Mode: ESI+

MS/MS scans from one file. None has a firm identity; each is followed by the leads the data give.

{"spectrum_id": 1, "pepmass": 372.2585, "mz_values": [89.0597, 133.0859, 327.2009, 194.1171, 177.1123, 195.0860, 196.1693, 372.2609, 195.1024, 328.2072, 196.0929, 195.1232, 69.9549, 221.1391, 195.1375], "intensity_values": [100, 72, 68, 52, 23, 22, 7, 4, 4, 4, 3, 3, 3, 3, 2], "ann": ["C4H9O2+", "C6H13O3+", "C14H31O8+ loss of C2H7N", "C11H16NO2+", "C8H17O4+", "C7H15O6+", "C12H22NO+", "C16H38NO8+ (precursor)", "C11H15O3+", "", "", "", "", "", ""]}
ID: Best ion formula, uncertain: C16H38NO8+. Likely class: Organooxygen compounds. (p = 0.87)

{"spectrum_id": 2, "pepmass": 199.0964, "mz_values": [99.0443, 194.1181, 135.0807, 71.0494, 163.0762, 195.0873, 74.0968, 139.0757, 199.0968, 181.0858, 95.0493, 81.0337, 93.0702, 111.0810, 69.0701, 105.0337, 196.1700, 81.0703], "intensity_values": [100, 32, 19, 19, 19, 19, 17, 14, 12, 11, 11, 10, 9, 4, 4, 4, 4, 4], "ann": ["C5H7O2+", "", "C9H11O+ loss of CH2O2 + H2O", "C4H7O+", "C10H11O2+ loss of 2 H2O", "", "", "C8H11O2+ loss of C2H4O2", "C10H15O4+ (precursor)", "C10H13O3+ loss of H2O", "C6H7O+", "C5H5O+", "C7H9+", "C7H11O+ loss of C3H4O3", "", "", "", ""]}
ID: Likely formula C10H14O4 ([M+H]+, ion C10H15O4+). (p = 0.84).
Ranked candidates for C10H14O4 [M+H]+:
- 28% 1-(2-methyl-5-oxooxolan-2-yl)pentane-1,4-dione, CC(=O)CCC(=O)C1(C)CCC(=O)O1
- 3% CC(=O)CCC(=O)CC1CCC(=O)O1 (in silico)
- 69% none of these

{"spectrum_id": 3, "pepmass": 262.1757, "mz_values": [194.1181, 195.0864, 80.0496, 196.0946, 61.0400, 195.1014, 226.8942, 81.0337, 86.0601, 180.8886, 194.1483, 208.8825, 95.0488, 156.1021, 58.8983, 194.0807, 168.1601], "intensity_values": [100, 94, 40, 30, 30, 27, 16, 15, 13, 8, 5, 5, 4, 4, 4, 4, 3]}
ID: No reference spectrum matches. No formula scored well. Fragments with one fitting formula: 86.0601 C4H8NO+.

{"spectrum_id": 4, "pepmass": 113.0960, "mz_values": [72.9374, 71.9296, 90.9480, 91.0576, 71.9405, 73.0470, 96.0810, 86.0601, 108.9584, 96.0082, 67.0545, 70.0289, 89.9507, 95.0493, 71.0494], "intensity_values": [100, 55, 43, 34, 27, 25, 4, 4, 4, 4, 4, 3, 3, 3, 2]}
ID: Best ion formula, uncertain: C7H13O+. Some main peaks are unassigned, so the spectrum may be mixed.

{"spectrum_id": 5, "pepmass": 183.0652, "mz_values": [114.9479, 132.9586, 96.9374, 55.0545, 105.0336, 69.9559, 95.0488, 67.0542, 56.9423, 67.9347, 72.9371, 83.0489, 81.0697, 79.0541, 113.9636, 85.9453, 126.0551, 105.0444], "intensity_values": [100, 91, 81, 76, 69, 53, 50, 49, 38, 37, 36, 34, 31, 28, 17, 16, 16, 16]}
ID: Best ion formula, uncertain: C9H11O4+. Some main peaks are unassigned, so the spectrum may be mixed.

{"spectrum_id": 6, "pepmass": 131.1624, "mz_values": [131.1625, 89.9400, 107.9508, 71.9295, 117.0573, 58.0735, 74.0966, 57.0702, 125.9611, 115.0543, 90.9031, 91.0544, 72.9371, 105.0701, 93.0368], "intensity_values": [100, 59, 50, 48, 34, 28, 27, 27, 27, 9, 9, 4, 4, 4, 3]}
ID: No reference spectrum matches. No formula scored well.

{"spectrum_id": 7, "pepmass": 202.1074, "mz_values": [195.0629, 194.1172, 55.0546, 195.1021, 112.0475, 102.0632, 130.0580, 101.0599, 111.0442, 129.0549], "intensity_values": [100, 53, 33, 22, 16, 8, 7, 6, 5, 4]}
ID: Best ion formula, uncertain: C9H16NO4+. Some main peaks are unassigned, so the spectrum may be mixed.

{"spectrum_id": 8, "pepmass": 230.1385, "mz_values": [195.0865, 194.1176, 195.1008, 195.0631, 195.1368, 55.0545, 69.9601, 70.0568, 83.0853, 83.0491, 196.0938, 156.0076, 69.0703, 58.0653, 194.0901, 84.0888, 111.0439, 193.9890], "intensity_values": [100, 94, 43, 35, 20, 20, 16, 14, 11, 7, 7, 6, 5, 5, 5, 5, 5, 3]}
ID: The ion is C11H20NO4+. Some main peaks are unassigned, so the spectrum may be mixed.

{"spectrum_id": 9, "pepmass": 388.2535, "mz_values": [89.0596, 133.0858, 195.0868, 195.0625, 177.1122, 371.2283, 194.1179, 195.1011, 87.0439, 235.8639, 133.8603, 160.1280, 302.8190, 120.0684, 296.2434], "intensity_values": [100, 49, 41, 38, 22, 16, 15, 6, 3, 2, 2, 2, 2, 2, 2], "ann": ["C4H9O2+ (*CCOCCO)", "C6H13O3+ (*CCOCCOCCO)", "C7H15O6+", "", "C8H17O4+ (*CCOCCOCCOCCO)", "C16H35O9+ loss of NH3", "C11H16NO2+", "C11H15O3+", "", "", "", "", "", "", ""]}
ID: [M+NH4]+ of C16H34O9, probably Octaethylene glycol, OCCOCCOCCOCCOCCOCCOCCOCCO. (p = 0.85).
Ranked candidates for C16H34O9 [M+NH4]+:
- 85% Octaethylene glycol, OCCOCCOCCOCCOCCOCCOCCOCCO
- 15% none of these

{"spectrum_id": 10, "pepmass": 171.1015, "mz_values": [89.0708, 72.0444, 111.0437, 125.1115, 93.0696, 107.0852, 125.0959, 83.0854, 111.0798, 153.0901, 55.0545, 67.0543, 148.9767, 83.0489, 171.0988, 99.0441, 113.9633, 81.0698], "intensity_values": [100, 85, 56, 55, 44, 39, 36, 30, 26, 24, 23, 22, 21, 21, 19, 18, 18, 17], "ann": ["", "", "C6H7O2+ loss of C3H8O", "", "C7H9+ loss of C2H6O3", "C8H11+ loss of CH2O2 + H2O", "C8H13O+ loss of CH2O2", "C6H11+ loss of C3H4O3", "C7H11O+ loss of C2H4O2", "C9H13O2+ loss of H2O", "C4H7+", "C5H7+", "", "C5H7O+ loss of C4H8O2", "", "C5H7O2+ loss of C4H8O", "", "C6H9+ loss of C3H6O3"]}
ID: Likely formula C9H14O3 ([M+H]+, ion C9H15O3+). (p = 0.81)

{"spectrum_id": 11, "pepmass": 127.0753, "mz_values": [81.0700, 70.2142, 70.1157, 62.9775, 67.2477, 93.4968, 60.5756, 87.4890, 72.9372, 58.8145], "intensity_values": [100, 53, 43, 9, 8, 7, 7, 7, 6, 6], "ann": ["C6H9+ loss of CH2O2", "", "", "", "", "", "", "", "", ""]}
ID: Likely formula C7H10O2 ([M+H]+, ion C7H11O2+). (p = 0.89)

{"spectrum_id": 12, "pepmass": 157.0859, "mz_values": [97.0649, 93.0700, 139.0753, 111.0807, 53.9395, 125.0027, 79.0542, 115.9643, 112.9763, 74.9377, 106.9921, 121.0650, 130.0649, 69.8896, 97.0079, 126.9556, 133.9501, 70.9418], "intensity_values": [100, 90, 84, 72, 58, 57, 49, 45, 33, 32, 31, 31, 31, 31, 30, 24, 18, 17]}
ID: Best ion formula, uncertain: C8H13O3+. The call may need more than this one scan.

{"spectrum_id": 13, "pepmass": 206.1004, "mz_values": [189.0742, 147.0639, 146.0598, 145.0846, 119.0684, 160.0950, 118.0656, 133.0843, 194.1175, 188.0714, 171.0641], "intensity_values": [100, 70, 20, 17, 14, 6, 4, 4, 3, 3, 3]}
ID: Reads as magnesium adduct ion (MgC8H17NO2Na+). (p = 0.74)

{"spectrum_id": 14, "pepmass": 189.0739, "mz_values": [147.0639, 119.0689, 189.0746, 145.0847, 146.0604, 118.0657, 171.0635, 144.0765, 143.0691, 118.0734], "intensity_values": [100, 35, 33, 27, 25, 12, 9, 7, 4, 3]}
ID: Reads as siloxane background ion. (p = 0.95)

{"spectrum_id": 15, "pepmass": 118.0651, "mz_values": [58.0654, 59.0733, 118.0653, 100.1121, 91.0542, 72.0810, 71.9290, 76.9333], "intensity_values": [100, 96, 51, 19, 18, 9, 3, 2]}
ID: The ion is C8H8N+.

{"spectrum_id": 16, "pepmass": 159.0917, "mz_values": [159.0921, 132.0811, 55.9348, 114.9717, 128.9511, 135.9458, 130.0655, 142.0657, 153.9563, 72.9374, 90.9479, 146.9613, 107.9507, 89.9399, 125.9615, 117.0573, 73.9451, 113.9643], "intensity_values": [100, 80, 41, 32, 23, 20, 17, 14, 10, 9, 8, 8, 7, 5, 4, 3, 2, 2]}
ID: The ion is C10H11N2+.

{"spectrum_id": 17, "pepmass": 227.0789, "mz_values": [100.1122, 109.0285, 194.1169, 93.0700, 195.1029, 81.0699, 69.0699, 167.0704, 55.9347, 136.9047, 83.0493, 79.0539, 107.0492, 55.0545, 139.0755, 114.0920, 95.0858, 96.0812], "intensity_values": [100, 51, 21, 19, 17, 17, 17, 15, 15, 14, 13, 13, 11, 11, 10, 10, 10, 10], "ann": ["", "C6H5O2+", "", "C7H9+", "", "C6H9+", "C5H9+", "C10H10NNa+•", "", "", "C5H7O+", "C6H7+", "C7H7O+", "C4H7+", "C8H11O2+ loss of C3HN2Na", "", "C7H11+", "C6H10N+"]}
ID: Best ion formula, uncertain: C11H12N2NaO2+. The call may need more than this one scan. (p = 0.80).
Ranked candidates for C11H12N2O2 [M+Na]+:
- 51% Tryptophan, NC(Cc1c[nH]c2ccccc12)C(=O)O
- 49% none of these

{"spectrum_id": 18, "pepmass": 316.2112, "mz_values": [316.2117, 216.1234, 159.0656, 176.0924, 99.0443, 85.0649, 115.0390, 69.9882, 84.0808, 194.1175, 102.0913, 81.0700, 195.0632, 216.1030, 123.1168, 144.0657, 57.0703, 62.0605], "intensity_values": [100, 87, 34, 27, 14, 12, 12, 11, 10, 9, 9, 4, 4, 3, 3, 3, 3, 2], "ann": ["C16H30NO5+ (precursor)", "C10H18NO4+", "C7H11O4+", "C7H14NO4+", "C5H7O2+", "C5H9O+", "C5H7O3+", "", "C5H10N+", "", "C5H12NO+", "C6H9+", "", "", "", "", "", ""]}
ID: [M+H]+ of C16H29NO5; best candidate, uncertain: COC(=O)CCC(=O)OCCN1C(C)(C)CC(O)CC1(C)C. (p = 0.64).
Ranked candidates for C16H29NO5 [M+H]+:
- 64% COC(=O)CCC(=O)OCCN1C(C)(C)CC(O)CC1(C)C
- 6% C=C(CC(=O)OC)OOCCN1C(C)(C)CC(O)CC1(C)C
- 3% COC(=O)CCC(=O)OCCN1C(C)(C)CCC(O)C1(C)C
- 27% none of these

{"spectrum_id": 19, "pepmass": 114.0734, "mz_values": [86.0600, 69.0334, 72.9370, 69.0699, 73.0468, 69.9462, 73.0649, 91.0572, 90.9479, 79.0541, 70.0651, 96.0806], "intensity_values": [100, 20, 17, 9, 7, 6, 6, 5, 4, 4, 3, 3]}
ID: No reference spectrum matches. No formula scored well.

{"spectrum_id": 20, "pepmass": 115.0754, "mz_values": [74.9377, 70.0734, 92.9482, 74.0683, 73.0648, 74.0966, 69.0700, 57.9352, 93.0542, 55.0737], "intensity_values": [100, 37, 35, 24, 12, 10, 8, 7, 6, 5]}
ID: Best ion formula, uncertain: C6H11O2+. Some main peaks are unassigned, so the spectrum may be mixed.

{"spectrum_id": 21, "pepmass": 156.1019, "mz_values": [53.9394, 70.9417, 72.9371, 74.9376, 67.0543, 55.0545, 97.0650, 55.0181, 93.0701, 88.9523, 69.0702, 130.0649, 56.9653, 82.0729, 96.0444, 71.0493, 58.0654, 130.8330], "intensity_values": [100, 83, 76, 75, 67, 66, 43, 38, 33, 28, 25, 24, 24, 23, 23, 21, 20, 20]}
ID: Best ion formula, uncertain: C8H14NO2+. Some main peaks are unassigned, so the spectrum may be mixed.

{"spectrum_id": 22, "pepmass": 123.0804, "mz_values": [123.0807, 69.0242, 67.0546, 95.0858, 81.0700, 79.0545, 93.0702, 105.0702, 95.0492, 55.0547, 87.0448, 107.1447], "intensity_values": [100, 98, 83, 73, 72, 34, 10, 9, 8, 8, 6, 5], "ann": ["C8H11O+ (precursor)", "", "C5H7+ loss of C3H4O", "C7H11+ loss of CO", "C6H9+ loss of C2H2O", "C6H7+ loss of C2H4O", "C7H9+ loss of CH2O", "C8H9+ loss of H2O", "C6H7O+ loss of C2H4", "C4H7+ loss of C4H4O", "", ""]}
ID: The ion is C8H11O+. (p = 1.00)

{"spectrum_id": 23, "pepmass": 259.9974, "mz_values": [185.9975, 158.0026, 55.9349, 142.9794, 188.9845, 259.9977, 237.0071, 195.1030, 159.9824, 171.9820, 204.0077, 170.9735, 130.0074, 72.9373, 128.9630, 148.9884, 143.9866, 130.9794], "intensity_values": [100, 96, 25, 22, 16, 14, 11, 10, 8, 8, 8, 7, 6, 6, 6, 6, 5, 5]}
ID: Reads as iron adduct ion (FeC8H12O6+). (p = 0.92)

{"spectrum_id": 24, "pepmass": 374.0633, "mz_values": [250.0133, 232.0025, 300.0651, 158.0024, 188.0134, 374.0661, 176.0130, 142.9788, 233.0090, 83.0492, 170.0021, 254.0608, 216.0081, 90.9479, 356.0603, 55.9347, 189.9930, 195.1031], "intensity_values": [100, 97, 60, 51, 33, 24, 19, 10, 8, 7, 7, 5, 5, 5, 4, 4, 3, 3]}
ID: Reads as iron adduct ion (FeC14H22O8+). (p = 0.59)

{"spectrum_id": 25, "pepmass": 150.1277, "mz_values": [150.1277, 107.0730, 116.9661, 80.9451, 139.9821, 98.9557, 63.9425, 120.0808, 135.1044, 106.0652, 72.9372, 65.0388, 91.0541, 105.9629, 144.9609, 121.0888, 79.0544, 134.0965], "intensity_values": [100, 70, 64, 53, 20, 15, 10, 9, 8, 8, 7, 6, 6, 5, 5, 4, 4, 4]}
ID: Best ion formula, uncertain: C10H16N+.
